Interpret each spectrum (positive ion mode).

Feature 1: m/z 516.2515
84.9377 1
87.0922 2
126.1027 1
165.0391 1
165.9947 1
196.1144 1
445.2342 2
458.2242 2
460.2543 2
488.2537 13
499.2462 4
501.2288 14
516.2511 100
Fragments with one fitting formula: 126.1027 C6H12N3+, 87.0922 C4H11N2+. No formula scored well. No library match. RT = 11.8 min

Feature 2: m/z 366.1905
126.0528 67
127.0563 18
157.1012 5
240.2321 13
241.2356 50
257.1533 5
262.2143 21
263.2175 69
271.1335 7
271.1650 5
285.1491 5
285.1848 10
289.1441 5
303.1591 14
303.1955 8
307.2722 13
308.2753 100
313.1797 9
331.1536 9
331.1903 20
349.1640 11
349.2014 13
Ion formula probably C19H28NO6+. Another ion of the same compound would help confirm this. RT = 8.6 min

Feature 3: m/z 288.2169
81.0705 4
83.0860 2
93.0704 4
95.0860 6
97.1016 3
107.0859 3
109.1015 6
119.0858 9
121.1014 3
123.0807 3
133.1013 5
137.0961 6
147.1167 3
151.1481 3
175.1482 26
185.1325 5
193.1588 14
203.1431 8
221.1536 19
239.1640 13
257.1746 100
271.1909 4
Ion C15H30NO4+, likely [M+NH4]+ of C15H26O4; structure open. RT = 10.0 min

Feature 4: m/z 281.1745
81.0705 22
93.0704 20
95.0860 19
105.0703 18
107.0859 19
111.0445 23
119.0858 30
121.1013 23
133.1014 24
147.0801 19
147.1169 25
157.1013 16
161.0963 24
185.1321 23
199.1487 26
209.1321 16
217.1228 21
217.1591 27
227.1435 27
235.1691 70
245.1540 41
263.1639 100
Ion C16H25O4+, likely [M+H]+ of C16H24O4; structure open. Estimated probability 0.73. RT = 8.1 min.
Peak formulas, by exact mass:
81.0705 C6H9+
93.0704 C7H9+
95.0860 C7H11+
105.0703 C8H9+
107.0859 C8H11+
111.0445 C6H7O2+
119.0858 C9H11+
121.1013 C9H13+
147.0801 C10H11O+
147.1169 C11H15+
161.0963 C11H13O+
199.1487 C15H19+ (loss of CH6O4)
217.1228 C14H17O2+ (loss of C2H8O2)
217.1591 C15H21O+ (loss of CH2O2 + H2O)
227.1435 C16H19O+ (loss of 3 H2O)
245.1540 C16H21O2+ (loss of 2 H2O)
Ranked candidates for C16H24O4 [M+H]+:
CC1CCCC=CC2CC(O)CC2C(O)C=CC(=O)O1, p=27%
CC1CCC2C(C)C(=O)OC3CC4(C)CCC1C32OO4, p=8%
CC1CCC2C(C)C(=O)CC3OC4(C)CCC1C32OO4, p=5%
CC1CCC2C(C)C(=O)CC3OC4(C)OC32C1CC4O, p=4%
something else, p=56%

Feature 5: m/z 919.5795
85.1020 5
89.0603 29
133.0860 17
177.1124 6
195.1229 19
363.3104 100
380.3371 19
Fragments with one fitting formula: 89.0603 C4H9O2+, 85.1020 C6H13+. No formula scored well. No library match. RT = 11.3 min

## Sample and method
Source given for the study: environmental samples
Acquired on: Q Exactive
Preparation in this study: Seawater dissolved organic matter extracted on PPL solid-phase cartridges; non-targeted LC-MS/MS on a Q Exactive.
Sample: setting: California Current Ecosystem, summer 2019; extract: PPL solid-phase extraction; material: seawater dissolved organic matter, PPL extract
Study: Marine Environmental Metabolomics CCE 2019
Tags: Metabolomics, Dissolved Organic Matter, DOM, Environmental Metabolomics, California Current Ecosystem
